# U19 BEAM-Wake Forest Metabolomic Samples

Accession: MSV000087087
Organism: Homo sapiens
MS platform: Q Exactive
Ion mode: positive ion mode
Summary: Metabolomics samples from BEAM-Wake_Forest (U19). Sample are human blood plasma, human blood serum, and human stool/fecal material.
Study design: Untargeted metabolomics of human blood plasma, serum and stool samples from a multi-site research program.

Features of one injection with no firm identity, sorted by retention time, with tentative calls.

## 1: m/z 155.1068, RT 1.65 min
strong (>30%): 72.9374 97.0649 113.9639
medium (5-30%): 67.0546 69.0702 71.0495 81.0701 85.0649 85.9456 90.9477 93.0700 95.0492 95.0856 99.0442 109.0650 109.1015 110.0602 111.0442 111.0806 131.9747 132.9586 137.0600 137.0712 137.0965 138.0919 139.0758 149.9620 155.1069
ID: The ion is C9H15O2+. Possibly formed in the source. Confidence 1.00.
Peak formulas, by exact mass: 67.0546 C5H7+ (C4H8O2 lost); 69.0702 C5H9+ (C4H6O2 lost); 71.0495 C4H7O+ (C5H8O lost); 81.0701 C6H9+ (C3H6O2 lost); 85.0649 C5H9O+ (C4H6O lost); 93.0700 C7H9+ (C2H6O2 lost); 95.0492 C6H7O+ (C3H8O lost); 95.0856 C7H11+ (C2H4O2 lost); 97.0649 C6H9O+ (C3H6O lost); 99.0442 C5H7O2+ (C4H8 lost); 109.0650 C7H9O+ (C2H6O lost); 109.1015 C8H13+ (CH2O2 lost); 111.0442 C6H7O2+ (C3H8 lost); 111.0806 C7H11O+ (C2H4O lost); 137.0965 C9H13O+ (H2O lost); 139.0758 C8H11O2+ (CH4 lost); 155.1069 C9H15O2+ (precursor)

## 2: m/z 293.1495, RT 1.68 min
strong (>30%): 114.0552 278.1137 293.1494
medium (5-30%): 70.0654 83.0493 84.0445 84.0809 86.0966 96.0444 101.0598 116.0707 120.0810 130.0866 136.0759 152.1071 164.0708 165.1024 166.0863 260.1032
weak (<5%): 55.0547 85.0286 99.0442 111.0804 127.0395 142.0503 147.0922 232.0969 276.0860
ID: Ion formula probably C15H21N2O4+. A better scan would help confirm this. Confidence 0.83.
Peak formulas, by exact mass: 55.0547 C4H7+; 70.0654 C4H8N+; 83.0493 C5H7O+; 84.0445 C4H6NO+; 84.0809 C5H10N+; 85.0286 C4H5O2+; 86.0966 C5H12N+; 96.0444 C5H6NO+ (C10H15NO3 lost); 99.0442 C5H7O2+ (C10H14N2O2 lost); 101.0598 C5H9O2+ (C10H12N2O2 lost); 111.0804 C7H11O+ (C8H10N2O3 lost); 114.0552 C5H8NO2+ (C10H13NO2 lost); 116.0707 C5H10NO2+ (C10H11NO2 lost); 120.0810 C8H10N+ (C7H11NO4 lost); 127.0395 C6H7O3+ (C9H14N2O lost); 130.0866 C6H12NO2+ (C9H9NO2 lost); 136.0759 C8H10NO+ (C7H11NO3 lost); 142.0503 C6H8NO3+ (C9H13NO lost); 147.0922 C9H11N2+ (C6H10O4 lost); 152.1071 C9H14NO+ (C6H7NO3 lost); 164.0708 C9H10NO2+ (C6H11NO2 lost); 165.1024 C9H13N2O+ (C6H8O3 lost); 166.0863 C9H12NO2+ (C6H9NO2 lost); 232.0969 C13H14NO3+ (C2H7NO lost); 293.1494 C15H21N2O4+ (precursor)

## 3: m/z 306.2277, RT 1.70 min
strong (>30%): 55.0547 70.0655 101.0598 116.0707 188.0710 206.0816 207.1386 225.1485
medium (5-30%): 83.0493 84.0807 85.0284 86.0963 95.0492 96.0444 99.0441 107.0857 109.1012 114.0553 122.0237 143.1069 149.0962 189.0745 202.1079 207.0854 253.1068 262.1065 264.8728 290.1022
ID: Ion formula probably C15H32NO5+. A better scan would help confirm this. Confidence 0.90.
Peak formulas, by exact mass: 55.0547 C4H7+; 83.0493 C5H7O+; 85.0284 C4H5O2+; 95.0492 C6H7O+; 99.0441 C5H7O2+; 101.0598 C5H9O2+; 107.0857 C8H11+ (C7H21NO5 lost); 109.1012 C8H13+ (C7H19NO5 lost); 143.1069 C8H15O2+ (C7H17NO3 lost); 149.0962 C10H13O+ (C5H19NO4 lost); 207.1386 C13H19O2+ (C2H13NO3 lost); 225.1485 C13H21O3+ (C2H11NO2 lost)

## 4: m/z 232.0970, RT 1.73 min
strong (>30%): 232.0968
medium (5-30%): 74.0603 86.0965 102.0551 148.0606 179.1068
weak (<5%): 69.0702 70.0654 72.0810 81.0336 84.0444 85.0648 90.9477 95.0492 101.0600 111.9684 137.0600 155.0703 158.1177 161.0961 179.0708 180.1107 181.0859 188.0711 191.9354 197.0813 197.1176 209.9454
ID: Ion formula probably C13H14NO3+. Confidence 0.68.
Peak formulas, by exact mass: 69.0702 C5H9+ (C8H5NO3 lost); 70.0654 C4H8N+ (C9H6O3 lost); 74.0603 C3H8NO+ (C10H6O2 lost); 81.0336 C5H5O+ (C8H9NO2 lost); 84.0444 C4H6NO+ (C9H8O2 lost); 85.0648 C5H9O+ (C8H5NO2 lost); 95.0492 C6H7O+ (C7H7NO2 lost); 101.0600 C5H9O2+ (C8H5NO lost); 102.0551 C4H8NO2+ (C9H6O lost); 137.0600 C8H9O2+ (C5H5NO lost); 155.0703 C8H11O3+ (C5H3N lost); 161.0961 C11H13O+ (C2HNO2 lost); 179.0708 C10H11O3+ (C3H3N lost); 188.0711 C11H10NO2+ (C2H4O lost); 232.0968 C13H14NO3+ (precursor)

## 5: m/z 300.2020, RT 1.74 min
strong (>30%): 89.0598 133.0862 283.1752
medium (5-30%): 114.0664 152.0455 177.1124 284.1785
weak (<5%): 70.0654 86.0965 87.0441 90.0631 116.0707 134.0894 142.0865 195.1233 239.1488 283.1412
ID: Likely Hexaethylene glycol, OCCOCCOCCOCCOCCOCCO (C12H26O7, [M+NH4]+). Confidence 0.70.
Peak formulas, by exact mass: 89.0598 C4H9O2+ from *CCOCCO; 133.0862 C6H13O3+ from *CCOCCOCCO; 283.1752 C12H27O7+ (NH3 lost)
Chance of each structure for C12H26O7 [M+NH4]+: Hexaethylene glycol, OCCOCCOCCOCCOCCOCCO, p=0.70; none of these, p=0.30

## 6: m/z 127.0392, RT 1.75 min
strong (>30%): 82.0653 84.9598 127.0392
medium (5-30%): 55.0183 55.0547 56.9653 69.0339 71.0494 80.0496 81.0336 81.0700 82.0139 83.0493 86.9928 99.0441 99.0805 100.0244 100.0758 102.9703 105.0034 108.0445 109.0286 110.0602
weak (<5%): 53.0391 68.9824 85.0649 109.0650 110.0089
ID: Ion formula probably C6H7O3+. A better scan would help confirm this. Much of the strong signal is not assigned to this ion.

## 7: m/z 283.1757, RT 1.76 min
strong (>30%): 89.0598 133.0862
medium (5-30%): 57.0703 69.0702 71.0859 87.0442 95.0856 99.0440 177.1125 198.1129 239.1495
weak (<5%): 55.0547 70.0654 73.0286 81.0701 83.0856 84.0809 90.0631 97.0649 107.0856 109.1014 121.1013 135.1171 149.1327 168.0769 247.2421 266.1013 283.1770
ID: Likely Hexaethylene glycol, OCCOCCOCCOCCOCCOCCO (C12H26O7, [M+H]+). Confidence 0.83.
Peak formulas, by exact mass: 57.0703 C4H9+; 69.0702 C5H9+; 71.0859 C5H11+; 73.0286 C3H5O2+; 87.0442 C4H7O2+ (C8H20O5 lost); 89.0598 C4H9O2+ from *CCOCCO; 95.0856 C7H11+ (C5H16O7 lost); 99.0440 C5H7O2+ (C7H20O5 lost); 133.0862 C6H13O3+ from *CCOCCOCCO; 135.1171 C10H15+ (C2H12O7 lost); 177.1125 C8H17O4+ from *CCOCCOCCOCCO; 239.1495 C10H23O6+ (C2H4O lost); 283.1770 C12H27O7+ (precursor)
Chance of each structure for C12H26O7 [M+H]+: Hexaethylene glycol, OCCOCCOCCOCCOCCOCCO, p=0.83; none of these, p=0.17

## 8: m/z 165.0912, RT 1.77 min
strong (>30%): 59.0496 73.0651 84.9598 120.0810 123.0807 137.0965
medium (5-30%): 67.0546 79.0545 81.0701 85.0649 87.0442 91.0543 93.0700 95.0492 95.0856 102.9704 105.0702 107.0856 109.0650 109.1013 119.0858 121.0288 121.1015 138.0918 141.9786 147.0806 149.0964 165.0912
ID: Losses from the precursor: H2O to 147.0806, CO to 137.0965, C2H2O to 123.0807, CH2O2 to 119.0858. Small ions: 149.0964 C10H13O+, 137.0965 C9H13O+, 123.0807 C8H11O+, 121.1015 C9H13+, 120.0810 C8H10N+, 119.0858 C9H11+, 109.1013 C8H13+, 109.0650 C7H9O+, 107.0856 C8H11+, 105.0702 C8H9+, 95.0856 C7H11+, 95.0492 C6H7O+, 93.0700 C7H9+, 91.0543 C7H7+, 87.0442 C4H7O2+, 85.0649 C5H9O+, 81.0701 C6H9+, 79.0545 C6H7+, 73.0651 C4H9O+, 67.0546 C5H7+, 59.0496 C3H7O+.

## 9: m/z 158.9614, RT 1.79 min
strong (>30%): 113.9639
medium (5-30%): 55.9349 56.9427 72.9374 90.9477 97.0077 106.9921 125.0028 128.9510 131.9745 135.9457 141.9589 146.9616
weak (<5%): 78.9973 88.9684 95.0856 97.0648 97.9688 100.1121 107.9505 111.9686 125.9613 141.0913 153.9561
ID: Reads as inorganic or metal-containing ion. Confidence 0.80.

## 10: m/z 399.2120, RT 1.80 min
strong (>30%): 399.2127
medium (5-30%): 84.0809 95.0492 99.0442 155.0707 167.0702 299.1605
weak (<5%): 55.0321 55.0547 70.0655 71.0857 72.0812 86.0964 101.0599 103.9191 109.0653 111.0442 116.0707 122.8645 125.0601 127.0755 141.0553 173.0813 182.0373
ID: Small ions: 173.0813 C8H13O4+, 155.0707 C8H11O3+, 141.0553 C7H9O3+, 127.0755 C7H11O2+, 125.0601 C7H9O2+, 116.0707 C5H10NO2+, 111.0442 C6H7O2+, 109.0653 C7H9O+, 101.0599 C5H9O2+, 99.0442 C5H7O2+, 95.0492 C6H7O+, 86.0964 C5H12N+, 84.0809 C5H10N+, 72.0812 C4H10N+, 71.0857 C5H11+, 70.0655 C4H8N+, 55.0547 C4H7+. Tentative formulas, best first: C19H31N2O7+ (score 0.24, explains 97%).

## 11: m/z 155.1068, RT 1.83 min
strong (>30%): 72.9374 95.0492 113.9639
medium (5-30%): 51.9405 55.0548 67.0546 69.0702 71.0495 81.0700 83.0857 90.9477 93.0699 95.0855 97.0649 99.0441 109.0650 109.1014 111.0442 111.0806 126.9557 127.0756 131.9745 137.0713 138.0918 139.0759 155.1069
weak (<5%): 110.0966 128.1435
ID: C9H15O2+; most likely C9H14O2 as [M+H]+. No structure assigned. Much of the strong signal is not assigned to this ion.

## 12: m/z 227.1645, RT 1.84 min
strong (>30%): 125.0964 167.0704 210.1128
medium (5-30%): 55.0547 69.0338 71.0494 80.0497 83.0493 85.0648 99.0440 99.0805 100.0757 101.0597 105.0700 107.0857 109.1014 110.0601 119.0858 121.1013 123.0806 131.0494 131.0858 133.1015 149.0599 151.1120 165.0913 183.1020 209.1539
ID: Ion formula probably C13H23O3+. Confidence 0.77.
Peak formulas, by exact mass: 55.0547 C4H7+ (C9H16O3 lost); 69.0338 C4H5O+ (C9H18O2 lost); 71.0494 C4H7O+ (C9H16O2 lost); 83.0493 C5H7O+ (C8H16O2 lost); 85.0648 C5H9O+ (C8H14O2 lost); 99.0440 C5H7O2+ (C8H16O lost); 99.0805 C6H11O+ (C7H12O2 lost); 101.0597 C5H9O2+ (C8H14O lost); 105.0700 C8H9+ (C5H14O3 lost); 107.0857 C8H11+ (C5H12O3 lost); 109.1014 C8H13+ (C5H10O3 lost); 119.0858 C9H11+ (C4H12O3 lost); 121.1013 C9H13+ (C4H10O3 lost); 123.0806 C8H11O+ (C5H12O2 lost); 125.0964 C8H13O+ (C5H10O2 lost); 131.0858 C10H11+ (C3H12O3 lost); 133.1015 C10H13+ (C3H10O3 lost); 151.1120 C10H15O+ (C3H8O2 lost); 165.0913 C10H13O2+ (C3H10O lost); 183.1020 C10H15O3+ (C3H8 lost); 209.1539 C13H21O2+ (H2O lost)

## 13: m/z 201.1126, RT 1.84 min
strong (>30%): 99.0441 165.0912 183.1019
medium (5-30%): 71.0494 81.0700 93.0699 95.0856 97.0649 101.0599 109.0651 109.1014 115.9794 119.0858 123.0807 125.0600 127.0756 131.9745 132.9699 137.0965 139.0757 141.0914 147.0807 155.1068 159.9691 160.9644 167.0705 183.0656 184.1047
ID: C10H17O4+; most likely C10H16O4 as [M+H]+. No structure assigned. Confidence 0.87.
Peak formulas, by exact mass: 71.0494 C4H7O+ (C6H10O3 lost); 81.0700 C6H9+ (C4H8O4 lost); 93.0699 C7H9+ (C3H8O4 lost); 95.0856 C7H11+ (C3H6O4 lost); 97.0649 C6H9O+ (C4H8O3 lost); 99.0441 C5H7O2+ (C5H10O2 lost); 101.0599 C5H9O2+ (C5H8O2 lost); 109.0651 C7H9O+ (C3H8O3 lost); 109.1014 C8H13+ (C2H4O4 lost); 119.0858 C9H11+ (CH6O4 lost); 123.0807 C8H11O+ (C2H6O3 lost); 125.0600 C7H9O2+ (C3H8O2 lost); 127.0756 C7H11O2+ (C3H6O2 lost); 137.0965 C9H13O+ (CH2O2 + H2O lost); 139.0757 C8H11O2+ (C2H6O2 lost); 141.0914 C8H13O2+ (C2H4O2 lost); 147.0807 C10H11O+ (3 H2O lost); 155.1068 C9H15O2+ (CH2O2 lost); 165.0912 C10H13O2+ (2 H2O lost); 167.0705 C9H11O3+ (CH6O lost); 183.1019 C10H15O3+ (H2O lost)
Chance of each structure for C10H16O4 [M+H]+: 6,9-dioxo-decanoic acid, CC(=O)CCC(=O)CCCCC(=O)O, p=0.31; none of these, p=0.69

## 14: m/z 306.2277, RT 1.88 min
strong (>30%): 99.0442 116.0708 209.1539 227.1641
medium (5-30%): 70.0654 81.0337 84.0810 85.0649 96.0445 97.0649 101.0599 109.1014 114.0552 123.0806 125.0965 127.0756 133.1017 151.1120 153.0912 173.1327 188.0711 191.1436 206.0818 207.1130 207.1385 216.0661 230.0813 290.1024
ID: The ion is C15H32NO5+. A better scan would help confirm this. Confidence 0.92.
Peak formulas, by exact mass: 81.0337 C5H5O+; 85.0649 C5H9O+; 97.0649 C6H9O+; 99.0442 C5H7O2+; 101.0599 C5H9O2+; 109.1014 C8H13+ (C7H19NO5 lost); 123.0806 C8H11O+ (C7H21NO4 lost); 125.0965 C8H13O+ (C7H19NO4 lost); 127.0756 C7H11O2+ (C8H21NO3 lost); 133.1017 C10H13+ (C5H19NO5 lost); 151.1120 C10H15O+ (C5H17NO4 lost); 153.0912 C9H13O2+ (C6H19NO3 lost); 173.1327 C13H17+ (C2H15NO5 lost); 191.1436 C13H19O+ (C2H13NO4 lost); 207.1385 C13H19O2+ (C2H13NO3 lost); 209.1539 C13H21O2+ (C2H11NO3 lost); 227.1641 C13H23O3+ (C2H9NO2 lost)

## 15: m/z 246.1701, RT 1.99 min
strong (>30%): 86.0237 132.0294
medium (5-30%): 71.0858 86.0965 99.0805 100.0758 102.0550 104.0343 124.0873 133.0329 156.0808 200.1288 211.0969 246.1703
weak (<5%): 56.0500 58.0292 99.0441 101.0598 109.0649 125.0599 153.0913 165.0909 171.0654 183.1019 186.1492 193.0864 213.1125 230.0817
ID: Ion formula probably C12H24NO4+. Confidence 0.87.
Peak formulas, by exact mass: 71.0858 C5H11+ (C7H13NO4 lost); 86.0237 C3H4NO2+ (C9H20O2 lost); 86.0965 C5H12N+ (C7H12O4 lost); 99.0805 C6H11O+ (C6H13NO3 lost); 100.0758 C5H10NO+ (C7H14O3 lost); 102.0550 C4H8NO2+ (C8H16O2 lost); 104.0343 C3H6NO3+ (C9H18O lost); 132.0294 C4H6NO4+ (C8H18 lost); 183.1019 C10H15O3+ (C2H9NO lost); 200.1288 C10H18NO3+ (C2H6O lost); 246.1703 C12H24NO4+ (precursor)

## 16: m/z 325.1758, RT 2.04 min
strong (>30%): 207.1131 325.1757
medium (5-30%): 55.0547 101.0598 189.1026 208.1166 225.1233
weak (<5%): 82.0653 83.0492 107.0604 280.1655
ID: Tentative formulas, best first: C16H25N2O5+ (score 0.86, explains 81%). If right, neutral C16H24N2O5, [M+H]+. If C16H25N2O5+: fragment formulas: 225.1233 C11H17N2O3+, 207.1131 C11H15N2O2+, 189.1026 C11H13N2O+, 107.0604 C6H7N2+, 101.0598 C5H9O2+, 55.0547 C4H7+.

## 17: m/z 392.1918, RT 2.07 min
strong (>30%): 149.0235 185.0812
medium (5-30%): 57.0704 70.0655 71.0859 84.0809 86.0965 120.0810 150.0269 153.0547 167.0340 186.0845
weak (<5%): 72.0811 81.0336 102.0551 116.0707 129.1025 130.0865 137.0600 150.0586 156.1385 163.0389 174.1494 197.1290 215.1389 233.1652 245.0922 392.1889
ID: C17H30NO9+; most likely C17H26O9 as [M+NH4]+. No structure assigned. Confidence 0.80.
Peak formulas, by exact mass: 57.0704 C4H9+; 71.0859 C5H11+; 81.0336 C5H5O+; 149.0235 C8H5O3+; 153.0547 C8H9O3+; 156.1385 C9H18NO+; 167.0340 C8H7O4+; 185.0812 C9H13O4+; 392.1889 C17H30NO9+ (precursor)

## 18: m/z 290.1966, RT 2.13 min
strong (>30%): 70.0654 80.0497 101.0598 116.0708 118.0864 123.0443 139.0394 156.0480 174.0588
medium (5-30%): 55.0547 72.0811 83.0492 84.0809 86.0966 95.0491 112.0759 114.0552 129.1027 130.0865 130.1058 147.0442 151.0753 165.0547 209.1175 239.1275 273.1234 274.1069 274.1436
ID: Ion formula probably C14H28NO5+. A better scan would help confirm this. Confidence 0.71.
Peak formulas, by exact mass: 55.0547 C4H7+; 70.0654 C4H8N+; 72.0811 C4H10N+; 80.0497 C5H6N+; 83.0492 C5H7O+; 84.0809 C5H10N+; 86.0966 C5H12N+; 95.0491 C6H7O+ (C8H21NO4 lost); 101.0598 C5H9O2+ (C9H19NO3 lost); 112.0759 C6H10NO+ (C8H18O4 lost); 114.0552 C5H8NO2+ (C9H20O3 lost); 116.0708 C5H10NO2+ (C9H18O3 lost); 118.0864 C5H12NO2+ (C9H16O3 lost); 123.0443 C7H7O2+ (C7H21NO3 lost); 130.0865 C6H12NO2+ (C8H16O3 lost); 139.0394 C7H7O3+ (C7H21NO2 lost); 147.0442 C9H7O2+ (C5H21NO3 lost); 151.0753 C9H11O2+ (C5H17NO3 lost); 209.1175 C12H17O3+ (C2H11NO2 lost)

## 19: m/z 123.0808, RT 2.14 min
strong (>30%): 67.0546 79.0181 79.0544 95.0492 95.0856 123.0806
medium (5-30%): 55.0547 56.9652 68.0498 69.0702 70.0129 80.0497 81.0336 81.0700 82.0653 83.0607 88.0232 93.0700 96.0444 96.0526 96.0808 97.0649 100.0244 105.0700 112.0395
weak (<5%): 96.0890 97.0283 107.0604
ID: C8H11O+; most likely C8H10O as [M+H]+. No structure assigned. Confidence 0.81.
Peak formulas, by exact mass: 55.0547 C4H7+ (C4H4O lost); 67.0546 C5H7+ (C3H4O lost); 69.0702 C5H9+ (C3H2O lost); 79.0181 C5H3O+ (C3H8 lost); 79.0544 C6H7+ (C2H4O lost); 81.0336 C5H5O+ (C3H6 lost); 81.0700 C6H9+ (C2H2O lost); 93.0700 C7H9+ (CH2O lost); 95.0492 C6H7O+ (C2H4 lost); 95.0856 C7H11+ (CO lost); 97.0649 C6H9O+ (C2H2 lost); 105.0700 C8H9+ (H2O lost); 123.0806 C8H11O+ (precursor)
Chance of each structure for C8H10O [M+H]+: 1-Phenylethanol, CC(O)c1ccccc1, p=0.12; 2-Phenylethanol, OCCc1ccccc1, p=0.05; 2-Methylbenzyl alcohol, Cc1ccccc1CO, p=0.05; none of these, p=0.78
